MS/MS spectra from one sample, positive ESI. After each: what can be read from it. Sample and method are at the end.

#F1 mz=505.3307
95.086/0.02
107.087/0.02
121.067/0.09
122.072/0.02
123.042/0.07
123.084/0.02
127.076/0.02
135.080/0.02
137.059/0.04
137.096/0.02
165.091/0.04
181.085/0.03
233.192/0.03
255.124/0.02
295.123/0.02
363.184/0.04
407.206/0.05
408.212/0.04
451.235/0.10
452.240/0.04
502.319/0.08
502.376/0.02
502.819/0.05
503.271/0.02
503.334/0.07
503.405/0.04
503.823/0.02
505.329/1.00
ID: Low-mass fragments fit 127.076 C7H11O2+, 95.086 C7H11+. RT = 487 s

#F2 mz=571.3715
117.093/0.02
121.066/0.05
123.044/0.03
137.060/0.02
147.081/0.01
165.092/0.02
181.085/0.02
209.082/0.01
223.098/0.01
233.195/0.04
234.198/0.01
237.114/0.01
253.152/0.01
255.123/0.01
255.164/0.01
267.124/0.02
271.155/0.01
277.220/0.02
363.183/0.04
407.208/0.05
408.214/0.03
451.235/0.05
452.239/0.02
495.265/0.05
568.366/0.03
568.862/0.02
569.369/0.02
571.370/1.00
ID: Low-mass fragments fit 165.092 C10H13O2+. RT = 480 s

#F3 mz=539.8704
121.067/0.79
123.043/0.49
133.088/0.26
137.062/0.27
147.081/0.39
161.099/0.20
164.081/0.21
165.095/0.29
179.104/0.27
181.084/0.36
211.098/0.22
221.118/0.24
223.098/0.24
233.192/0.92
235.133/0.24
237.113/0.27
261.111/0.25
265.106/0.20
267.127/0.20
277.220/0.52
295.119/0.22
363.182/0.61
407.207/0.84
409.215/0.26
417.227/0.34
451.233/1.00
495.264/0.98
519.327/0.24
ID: Unknown. RT = 470 s

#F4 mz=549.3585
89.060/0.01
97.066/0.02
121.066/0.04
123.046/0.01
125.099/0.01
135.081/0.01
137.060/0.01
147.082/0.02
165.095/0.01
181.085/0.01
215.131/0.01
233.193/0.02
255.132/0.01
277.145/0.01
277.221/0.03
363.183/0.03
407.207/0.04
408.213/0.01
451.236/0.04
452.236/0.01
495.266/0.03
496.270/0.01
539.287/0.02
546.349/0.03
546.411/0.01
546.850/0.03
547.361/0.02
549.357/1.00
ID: Low-mass fragments fit 135.081 C9H11O+, 97.066 C6H9O+, 89.060 C4H9O2+. Possible markers: 89.060 (polyethylene glycol unit). RT = 482 s

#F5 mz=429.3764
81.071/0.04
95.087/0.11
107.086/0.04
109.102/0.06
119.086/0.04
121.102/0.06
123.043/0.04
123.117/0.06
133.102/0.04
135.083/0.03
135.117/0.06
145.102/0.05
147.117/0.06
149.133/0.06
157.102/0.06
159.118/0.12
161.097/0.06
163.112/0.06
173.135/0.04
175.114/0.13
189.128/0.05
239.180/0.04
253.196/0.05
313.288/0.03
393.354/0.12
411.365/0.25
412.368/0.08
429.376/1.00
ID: Neutral losses: H2O to 411.365, 2 H2O to 393.354. Low-mass fragments fit 163.112 C11H15O+, 149.133 C11H17+, 147.117 C11H15+, 135.117 C10H15+, 123.117 C9H15+, 119.086 C9H11+, 109.102 C8H13+, 107.086 C8H11+. RT = 559 s

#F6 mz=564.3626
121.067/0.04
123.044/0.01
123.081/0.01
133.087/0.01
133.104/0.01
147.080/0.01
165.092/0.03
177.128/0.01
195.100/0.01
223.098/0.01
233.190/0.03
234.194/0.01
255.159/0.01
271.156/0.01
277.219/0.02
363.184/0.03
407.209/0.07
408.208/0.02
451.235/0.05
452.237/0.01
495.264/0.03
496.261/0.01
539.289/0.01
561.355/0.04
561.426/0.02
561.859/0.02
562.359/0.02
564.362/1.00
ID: Low-mass fragments fit 165.092 C10H13O2+, 123.081 C8H11O+. RT = 467 s

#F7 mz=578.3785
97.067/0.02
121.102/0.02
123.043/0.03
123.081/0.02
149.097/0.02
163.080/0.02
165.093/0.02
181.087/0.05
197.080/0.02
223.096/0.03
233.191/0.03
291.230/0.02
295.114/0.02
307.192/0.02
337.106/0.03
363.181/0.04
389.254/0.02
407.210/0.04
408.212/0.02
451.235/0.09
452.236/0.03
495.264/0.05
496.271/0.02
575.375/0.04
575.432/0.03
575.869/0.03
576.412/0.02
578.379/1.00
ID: Low-mass fragments fit 149.097 C10H13O+, 123.081 C8H11O+, 121.102 C9H13+. RT = 494 s

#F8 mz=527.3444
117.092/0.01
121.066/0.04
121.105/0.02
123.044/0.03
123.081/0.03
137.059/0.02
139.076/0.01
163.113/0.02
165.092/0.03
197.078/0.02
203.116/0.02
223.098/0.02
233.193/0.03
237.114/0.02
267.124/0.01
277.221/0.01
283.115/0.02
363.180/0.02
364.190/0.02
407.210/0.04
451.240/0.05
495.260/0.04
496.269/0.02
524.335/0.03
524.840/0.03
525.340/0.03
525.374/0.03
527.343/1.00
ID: Low-mass fragments fit 123.081 C8H11O+, 117.092 C6H13O2+. RT = 485 s

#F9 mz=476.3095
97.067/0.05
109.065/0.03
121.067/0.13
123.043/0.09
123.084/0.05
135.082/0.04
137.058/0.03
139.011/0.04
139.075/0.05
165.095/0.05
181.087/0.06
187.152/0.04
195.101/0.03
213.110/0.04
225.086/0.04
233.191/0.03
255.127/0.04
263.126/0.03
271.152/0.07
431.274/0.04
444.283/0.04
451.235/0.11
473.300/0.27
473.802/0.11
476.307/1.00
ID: Neutral losses: CH4O to 444.283. Low-mass fragments fit 109.065 C7H9O+. RT = 476 s

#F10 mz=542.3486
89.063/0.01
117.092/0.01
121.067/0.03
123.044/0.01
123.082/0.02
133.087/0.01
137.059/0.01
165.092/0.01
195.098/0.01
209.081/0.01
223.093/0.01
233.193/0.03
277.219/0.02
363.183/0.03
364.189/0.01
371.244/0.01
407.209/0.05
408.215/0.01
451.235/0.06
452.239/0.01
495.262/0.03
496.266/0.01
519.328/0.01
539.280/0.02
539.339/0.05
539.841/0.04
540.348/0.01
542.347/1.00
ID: Low-mass fragments fit 117.092 C6H13O2+. RT = 469 s

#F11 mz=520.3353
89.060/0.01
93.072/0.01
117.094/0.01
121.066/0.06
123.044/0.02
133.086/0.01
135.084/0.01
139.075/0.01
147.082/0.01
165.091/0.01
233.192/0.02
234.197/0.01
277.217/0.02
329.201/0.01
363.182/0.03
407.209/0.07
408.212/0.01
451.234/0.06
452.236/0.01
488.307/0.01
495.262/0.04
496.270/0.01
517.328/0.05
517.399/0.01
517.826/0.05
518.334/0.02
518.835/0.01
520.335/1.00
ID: Neutral losses: CH4O to 488.307. Low-mass fragments fit 133.086 C6H13O3+, 89.060 C4H9O2+. Possible markers: 133.086 (polyethylene glycol unit), 89.060 (polyethylene glycol unit). RT = 470 s

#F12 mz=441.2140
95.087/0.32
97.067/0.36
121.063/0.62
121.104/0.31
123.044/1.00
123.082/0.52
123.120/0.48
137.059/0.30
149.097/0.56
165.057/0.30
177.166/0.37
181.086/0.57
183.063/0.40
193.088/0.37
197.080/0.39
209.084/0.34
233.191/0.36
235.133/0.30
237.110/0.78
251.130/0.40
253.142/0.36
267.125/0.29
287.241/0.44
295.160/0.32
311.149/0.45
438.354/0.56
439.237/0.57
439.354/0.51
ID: Unknown. RT = 526 s

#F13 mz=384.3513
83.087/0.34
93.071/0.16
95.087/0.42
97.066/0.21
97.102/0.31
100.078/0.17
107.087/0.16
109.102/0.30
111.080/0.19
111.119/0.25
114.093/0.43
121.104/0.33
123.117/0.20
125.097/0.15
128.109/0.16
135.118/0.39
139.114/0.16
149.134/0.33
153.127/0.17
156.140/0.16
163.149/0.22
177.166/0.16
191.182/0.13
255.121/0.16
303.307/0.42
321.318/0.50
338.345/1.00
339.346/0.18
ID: Neutral losses: CH2O2 to 338.345. Low-mass fragments fit 163.149 C12H19+, 123.117 C9H15+, 109.102 C8H13+. RT = 507 s

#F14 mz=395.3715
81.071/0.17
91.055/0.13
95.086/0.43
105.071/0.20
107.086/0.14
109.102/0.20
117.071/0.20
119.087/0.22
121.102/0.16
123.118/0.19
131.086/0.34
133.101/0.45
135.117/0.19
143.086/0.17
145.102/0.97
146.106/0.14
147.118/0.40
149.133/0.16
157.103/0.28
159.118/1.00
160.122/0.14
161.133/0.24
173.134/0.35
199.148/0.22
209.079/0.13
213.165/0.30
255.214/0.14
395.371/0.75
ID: Low-mass fragments fit 161.133 C12H17+, 149.133 C11H17+, 147.118 C11H15+, 145.102 C11H13+, 143.086 C11H11+, 135.117 C10H15+, 133.101 C10H13+, 131.086 C10H11+, 121.102 C9H13+, 109.102 C8H13+, 107.086 C8H11+, 105.071 C8H9+, 95.086 C7H11+. RT = 549 s

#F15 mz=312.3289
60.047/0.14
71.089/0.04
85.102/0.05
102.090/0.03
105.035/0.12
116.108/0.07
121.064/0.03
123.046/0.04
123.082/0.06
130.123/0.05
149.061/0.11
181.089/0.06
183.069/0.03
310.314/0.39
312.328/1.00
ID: Low-mass fragments fit 116.108 C6H14NO+, 85.102 C6H13+. RT = 536 s

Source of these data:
Source: Homo sapiens
MS platform: maXis
Preparation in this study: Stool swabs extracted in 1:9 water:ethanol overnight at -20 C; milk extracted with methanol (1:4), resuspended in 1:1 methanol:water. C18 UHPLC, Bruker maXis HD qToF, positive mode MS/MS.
This injection: material: infant stool; clinical group: preterm infant; method: C18 RP-UHPLC, positive mode, Bruker maXis
Dataset: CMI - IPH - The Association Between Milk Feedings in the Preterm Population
